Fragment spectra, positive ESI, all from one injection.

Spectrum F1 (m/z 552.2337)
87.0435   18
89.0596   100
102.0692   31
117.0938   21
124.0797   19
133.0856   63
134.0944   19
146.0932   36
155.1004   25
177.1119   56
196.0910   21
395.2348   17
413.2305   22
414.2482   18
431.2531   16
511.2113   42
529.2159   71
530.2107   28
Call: Small ions: 89.0596 C4H9O2+, 87.0435 C4H7O2+. Possible markers: 89.0596 (polyethylene glycol unit). No confident formula. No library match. Retention time: 4.4 min.

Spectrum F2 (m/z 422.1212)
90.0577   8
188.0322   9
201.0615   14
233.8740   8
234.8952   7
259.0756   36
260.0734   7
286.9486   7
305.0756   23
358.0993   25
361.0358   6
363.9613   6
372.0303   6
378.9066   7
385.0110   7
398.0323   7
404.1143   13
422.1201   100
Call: Ion formula probably C20H17FN7OS+. Retention time: 3.1 min.
Ranked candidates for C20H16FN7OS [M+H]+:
  Cc1csc2nc(C(C)Nc3ncnc4nc[nH]c34)c(-c3cccc(F)c3)c(=O)n12: 25%
  none of these: 75%
Assigned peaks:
  422.1201 precursor
  201.0615 C7H10FN4S+

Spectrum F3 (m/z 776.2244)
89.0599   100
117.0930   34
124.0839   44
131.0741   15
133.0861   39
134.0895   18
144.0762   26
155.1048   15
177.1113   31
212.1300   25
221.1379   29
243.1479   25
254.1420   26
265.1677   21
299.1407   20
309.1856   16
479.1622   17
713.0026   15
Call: Ion formula probably C32H42NO21+. A better scan would help confirm this. Retention time: 4.3 min.
Assigned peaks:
  479.1622 C16H31O16+
  309.1856 C21H25O2+
  221.1379 C10H21O5+
  177.1113 C8H17O4+
  133.0861 C6H13O3+
  89.0599 C4H9O2+

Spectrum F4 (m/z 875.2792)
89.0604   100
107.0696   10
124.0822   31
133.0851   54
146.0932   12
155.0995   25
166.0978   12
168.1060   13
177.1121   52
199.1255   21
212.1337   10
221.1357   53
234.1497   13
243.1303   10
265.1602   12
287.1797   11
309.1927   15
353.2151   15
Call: Small ions: 107.0696 C4H11O3+, 89.0604 C4H9O2+. Possible markers: 89.0604 (polyethylene glycol unit). No confident formula. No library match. Retention time: 4.3 min.

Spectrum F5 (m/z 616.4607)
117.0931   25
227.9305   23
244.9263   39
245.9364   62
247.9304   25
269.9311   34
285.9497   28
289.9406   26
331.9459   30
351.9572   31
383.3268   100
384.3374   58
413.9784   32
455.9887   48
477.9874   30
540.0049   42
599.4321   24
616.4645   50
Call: Ion formula probably C30H66NO11+. A better scan would help confirm this. Some main peaks are unassigned, so the spectrum may be mixed. Retention time: 4.9 min.

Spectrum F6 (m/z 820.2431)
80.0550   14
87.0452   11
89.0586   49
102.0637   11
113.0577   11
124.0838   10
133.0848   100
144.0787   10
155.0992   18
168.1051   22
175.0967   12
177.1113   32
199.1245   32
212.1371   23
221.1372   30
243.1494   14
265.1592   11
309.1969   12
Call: Small ions: 89.0586 C4H9O2+, 87.0452 C4H7O2+. Possible markers: 89.0586 (polyethylene glycol unit). No confident formula. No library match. Retention time: 4.3 min.

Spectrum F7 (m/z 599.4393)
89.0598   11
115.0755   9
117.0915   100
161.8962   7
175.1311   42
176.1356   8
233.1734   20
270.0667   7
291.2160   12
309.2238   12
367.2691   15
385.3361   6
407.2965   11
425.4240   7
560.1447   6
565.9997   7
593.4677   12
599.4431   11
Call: Tentatively PPG (10), CC(O)COC(C)COC(C)COC(C)COC(C)COC(C)COC(C)COC(C)COC(C)COC(C)CO (C30H62O11, [M+H]+). Retention time: 4.9 min.
Ranked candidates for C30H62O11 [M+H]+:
  PPG (10), CC(O)COC(C)COC(C)COC(C)COC(C)COC(C)COC(C)COC(C)COC(C)COC(C)CO: 57%
  CC(O)COC(C)COC(C)COC(C)COC(C)COCC(C)OCC(C)OCC(C)OCC(C)OCC(C)O: 17%
  none of these: 26%
Assigned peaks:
  599.4431 precursor
  367.2691 C18H39O7+
  309.2238 C22H29O+
  291.2160 C15H31O5+
  233.1734 C12H25O4+
  117.0915 C6H13O2+
  115.0755 C6H11O2+
  89.0598 C4H9O2+

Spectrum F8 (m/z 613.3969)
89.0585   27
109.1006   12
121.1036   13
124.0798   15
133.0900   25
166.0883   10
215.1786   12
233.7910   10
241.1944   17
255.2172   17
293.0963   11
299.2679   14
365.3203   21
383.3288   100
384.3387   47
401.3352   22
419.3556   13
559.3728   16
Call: Composition C33H57O10+; not identified further. A better scan would help confirm this. Retention time: 4.6 min.
Ranked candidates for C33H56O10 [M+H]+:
  cholestane-3,7,12,25-tetrol-3-glucuronide, CC(CCCC(C)(C)O)C1CCC2C3C(O)CC4CC(OC5OC(C(=O)O)C(O)C(O)C5O)CCC4(C)C3CC(O)C12C: 16%
  CC(C)CC(CC(C)C1CCC2C3C(O)CC4CC(O)CCC4(C)C3CC(O)C12C)OC1OC(C(=O)O)C(O)C(O)C1O: 3%
  none of these: 81%
Assigned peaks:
  419.3556 C27H47O3+
  383.3288 C27H43O+
  241.1944 C18H25+
  215.1786 C16H23+
  109.1006 C8H13+
  89.0585 C4H9O2+

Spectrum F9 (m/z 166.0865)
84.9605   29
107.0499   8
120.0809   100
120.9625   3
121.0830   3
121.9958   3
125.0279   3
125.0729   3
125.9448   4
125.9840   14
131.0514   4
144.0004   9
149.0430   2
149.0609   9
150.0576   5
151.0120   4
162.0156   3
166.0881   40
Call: Tentatively Phenylalanine, NC(Cc1ccccc1)C(=O)O (C9H11NO2, [M+H]+). A better scan would help confirm this. Retention time: 0.5 min.
Ranked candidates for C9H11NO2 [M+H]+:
  Phenylalanine, NC(Cc1ccccc1)C(=O)O: 69%
  none of these: 31%
Assigned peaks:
  166.0881 precursor
  149.0609 C9H9O2+ (loss of NH3)
  120.0809 C8H10N+ (loss of CH2O2)
  107.0499 C7H7O+ (loss of C2H5NO)

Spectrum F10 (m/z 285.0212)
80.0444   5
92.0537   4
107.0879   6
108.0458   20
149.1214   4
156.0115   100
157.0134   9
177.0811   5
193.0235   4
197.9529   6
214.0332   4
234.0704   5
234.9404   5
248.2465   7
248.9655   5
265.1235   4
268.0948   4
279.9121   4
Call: Tentatively Sulfachloropyridazine, Nc1ccc(S(=O)(=O)Nc2ccc(Cl)nn2)cc1 (C10H9ClN4O2S, [M+H]+). Retention time: 2.5 min.
Ranked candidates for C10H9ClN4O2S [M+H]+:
  Sulfachloropyridazine, Nc1ccc(S(=O)(=O)Nc2ccc(Cl)nn2)cc1: 56%
  Sulfaclozine, Nc1ccc(S(=O)(=O)Nc2cncc(Cl)n2)cc1: 32%
  4-amino-N-(3-chloropyrazin-2-yl)benzenesulfonamide, Nc1ccc(S(=O)(=O)Nc2nccnc2Cl)cc1: 6%
  none of these: 6%
Assigned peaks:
  156.0115 C6H6NO2S+

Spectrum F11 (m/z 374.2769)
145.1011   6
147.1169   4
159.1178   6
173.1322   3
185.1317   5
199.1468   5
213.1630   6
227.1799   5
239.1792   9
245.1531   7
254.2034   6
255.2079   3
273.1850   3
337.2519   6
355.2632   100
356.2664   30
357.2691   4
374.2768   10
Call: Small ions: 159.1178 C12H15+, 145.1011 C11H13+. No confident formula. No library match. Retention time: 4.6 min.

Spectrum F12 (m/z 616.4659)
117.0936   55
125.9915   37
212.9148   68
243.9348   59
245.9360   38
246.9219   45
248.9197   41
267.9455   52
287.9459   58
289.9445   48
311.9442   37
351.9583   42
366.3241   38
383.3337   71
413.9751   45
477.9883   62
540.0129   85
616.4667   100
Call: Ion formula probably C30H66NO11+. A better scan would help confirm this. Some main peaks are unassigned, so the spectrum may be mixed. Retention time: 4.9 min.

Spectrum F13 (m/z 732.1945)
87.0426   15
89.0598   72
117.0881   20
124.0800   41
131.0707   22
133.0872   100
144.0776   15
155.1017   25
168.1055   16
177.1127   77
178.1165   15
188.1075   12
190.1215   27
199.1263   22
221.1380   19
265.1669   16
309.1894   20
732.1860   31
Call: Ion formula probably C37H34NO15+. A better scan would help confirm this. Retention time: 4.2 min.
Assigned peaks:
  732.1860 precursor
  190.1215 C12H16NO+
  188.1075 C12H14NO+
  177.1127 C8H17O4+
  133.0872 C6H13O3+
  131.0707 C6H11O3+
  89.0598 C4H9O2+

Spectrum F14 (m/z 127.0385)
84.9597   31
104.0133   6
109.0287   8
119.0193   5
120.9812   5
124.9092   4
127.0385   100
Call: Likely inorganic or metal-containing ion. Retention time: 0.6 min.

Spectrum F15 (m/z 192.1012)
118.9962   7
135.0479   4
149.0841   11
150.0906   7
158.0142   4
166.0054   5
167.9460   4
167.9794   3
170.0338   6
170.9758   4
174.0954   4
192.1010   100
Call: Ion formula probably C11H14NO2+. Retention time: 2.1 min.

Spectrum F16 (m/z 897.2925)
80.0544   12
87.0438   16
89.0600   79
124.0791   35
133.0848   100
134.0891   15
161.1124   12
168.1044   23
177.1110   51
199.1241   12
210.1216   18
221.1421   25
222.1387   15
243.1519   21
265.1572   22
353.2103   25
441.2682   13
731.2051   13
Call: Small ions: 89.0600 C4H9O2+, 87.0438 C4H7O2+. Possible markers: 89.0600 (polyethylene glycol unit). No confident formula. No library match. Retention time: 4.3 min.

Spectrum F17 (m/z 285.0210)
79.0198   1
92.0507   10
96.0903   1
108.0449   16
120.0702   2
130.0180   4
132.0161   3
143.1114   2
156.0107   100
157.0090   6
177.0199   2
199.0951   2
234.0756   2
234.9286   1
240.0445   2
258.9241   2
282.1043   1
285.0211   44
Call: [M+H]+ of C10H9ClN4O2S, probably Sulfachloropyridazine, Nc1ccc(S(=O)(=O)Nc2ccc(Cl)nn2)cc1. Likely class: Benzene and substituted derivatives. Retention time: 2.6 min.
Ranked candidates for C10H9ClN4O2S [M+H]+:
  Sulfachloropyridazine, Nc1ccc(S(=O)(=O)Nc2ccc(Cl)nn2)cc1: 88%
  Sulfaclozine, Nc1ccc(S(=O)(=O)Nc2cncc(Cl)n2)cc1: 4%
  none of these: 8%
Assigned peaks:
  285.0211 precursor
  156.0107 C6H6NO2S+
  108.0449 C6H6NO+
  92.0507 C6H6N+

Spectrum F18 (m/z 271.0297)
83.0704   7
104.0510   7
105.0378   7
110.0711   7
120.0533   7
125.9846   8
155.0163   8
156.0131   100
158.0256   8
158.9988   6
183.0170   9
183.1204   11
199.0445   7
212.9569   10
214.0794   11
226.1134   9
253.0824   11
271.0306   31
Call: Composition C9H11N4O2S2+; not identified further. A better scan would help confirm this. Retention time: 2.2 min.

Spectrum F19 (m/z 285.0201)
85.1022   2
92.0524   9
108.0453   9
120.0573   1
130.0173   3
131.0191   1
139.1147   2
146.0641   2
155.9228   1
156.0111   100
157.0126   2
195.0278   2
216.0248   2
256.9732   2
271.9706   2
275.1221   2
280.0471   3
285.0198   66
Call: [M+H]+ of C10H9ClN4O2S, probably Sulfachloropyridazine, Nc1ccc(S(=O)(=O)Nc2ccc(Cl)nn2)cc1. Retention time: 2.6 min.
Ranked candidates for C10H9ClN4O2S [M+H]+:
  Sulfachloropyridazine, Nc1ccc(S(=O)(=O)Nc2ccc(Cl)nn2)cc1: 88%
  Sulfaclozine, Nc1ccc(S(=O)(=O)Nc2cncc(Cl)n2)cc1: 4%
  none of these: 8%
Assigned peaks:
  285.0198 precursor
  156.0111 C6H6NO2S+
  108.0453 C6H6NO+

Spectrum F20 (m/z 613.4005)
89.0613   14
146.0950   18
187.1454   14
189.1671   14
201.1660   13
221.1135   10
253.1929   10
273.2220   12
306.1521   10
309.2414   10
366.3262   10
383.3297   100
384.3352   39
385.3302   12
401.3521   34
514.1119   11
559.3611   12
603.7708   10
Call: Ion formula probably C33H57O10+. A better scan would help confirm this. Retention time: 4.6 min.
Ranked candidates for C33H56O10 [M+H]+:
  cholestane-3,7,12,25-tetrol-3-glucuronide, CC(CCCC(C)(C)O)C1CCC2C3C(O)CC4CC(OC5OC(C(=O)O)C(O)C(O)C5O)CCC4(C)C3CC(O)C12C: 12%
  none of these: 88%
Assigned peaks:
  559.3611 C33H51O7+ (loss of 3 H2O)
  385.3302 C23H45O4+
  383.3297 C27H43O+
  309.2414 C19H33O3+
  273.2220 C19H29O+

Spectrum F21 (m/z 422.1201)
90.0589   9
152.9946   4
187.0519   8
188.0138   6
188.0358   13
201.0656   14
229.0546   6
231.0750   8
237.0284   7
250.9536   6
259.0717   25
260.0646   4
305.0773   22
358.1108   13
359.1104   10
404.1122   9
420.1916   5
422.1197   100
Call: Ion formula probably C20H17FN7OS+. Retention time: 3.1 min.
Ranked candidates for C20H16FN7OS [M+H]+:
  Cc1csc2nc(C(C)Nc3ncnc4nc[nH]c34)c(-c3cccc(F)c3)c(=O)n12: 46%
  none of these: 54%
Assigned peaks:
  422.1197 precursor
  404.1122 C20H15FN7S+ (loss of H2O)
  260.0646 C13H11FN3S+

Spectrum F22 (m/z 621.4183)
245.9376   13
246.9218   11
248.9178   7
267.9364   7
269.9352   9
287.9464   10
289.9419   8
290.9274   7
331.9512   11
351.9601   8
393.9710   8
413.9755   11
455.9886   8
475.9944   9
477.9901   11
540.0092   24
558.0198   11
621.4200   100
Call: Composition C30H62NaO11+; not identified further. This ion alone may not settle the call. Some main peaks are unassigned, so the spectrum may be mixed. Retention time: 4.9 min.

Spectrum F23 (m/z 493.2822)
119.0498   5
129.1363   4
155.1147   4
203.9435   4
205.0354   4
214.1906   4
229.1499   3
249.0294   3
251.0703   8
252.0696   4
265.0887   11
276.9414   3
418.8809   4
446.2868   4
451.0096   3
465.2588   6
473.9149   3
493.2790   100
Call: Ion formula probably C28H37N4O4+. A better scan would help confirm this. Retention time: 2.5 min.

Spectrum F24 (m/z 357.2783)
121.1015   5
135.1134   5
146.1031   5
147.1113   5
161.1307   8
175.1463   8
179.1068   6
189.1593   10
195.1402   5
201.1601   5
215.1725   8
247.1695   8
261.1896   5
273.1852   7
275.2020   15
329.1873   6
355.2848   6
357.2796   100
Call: Ion formula probably C24H37O2+. Retention time: 4.5 min.

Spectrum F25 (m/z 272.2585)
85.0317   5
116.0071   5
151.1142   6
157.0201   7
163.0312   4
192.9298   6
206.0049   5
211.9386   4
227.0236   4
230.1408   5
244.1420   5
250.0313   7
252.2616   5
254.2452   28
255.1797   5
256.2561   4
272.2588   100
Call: Composition C16H34NO2+; not identified further. Retention time: 4.9 min.

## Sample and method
Source: Homo sapiens
Instrument: impact
Preparation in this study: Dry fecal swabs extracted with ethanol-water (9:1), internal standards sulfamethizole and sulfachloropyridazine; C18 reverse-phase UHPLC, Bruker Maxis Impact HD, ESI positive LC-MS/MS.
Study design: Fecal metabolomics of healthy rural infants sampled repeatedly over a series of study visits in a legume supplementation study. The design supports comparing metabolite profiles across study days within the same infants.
Sample: material: feces; time: day 24; method: C18 reverse phase, ESI positive, Maxis Impact HD; extract: ethanol-water (9:1); clinical group: healthy
Title: Malawi Legume Study
